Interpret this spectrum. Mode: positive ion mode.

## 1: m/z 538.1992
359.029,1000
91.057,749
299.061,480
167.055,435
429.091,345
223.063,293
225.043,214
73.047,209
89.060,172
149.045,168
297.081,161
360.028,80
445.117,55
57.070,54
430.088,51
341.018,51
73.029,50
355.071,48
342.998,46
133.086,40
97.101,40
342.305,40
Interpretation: Reads as siloxane background ion. Estimated probability 0.95. Observed at 7.8 min.

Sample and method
Mass spectrometer: Q Exactive
Study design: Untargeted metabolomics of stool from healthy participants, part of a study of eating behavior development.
Run type: blank
Method: C18 RP-UHPLC, Q Exactive, positive mode
Project: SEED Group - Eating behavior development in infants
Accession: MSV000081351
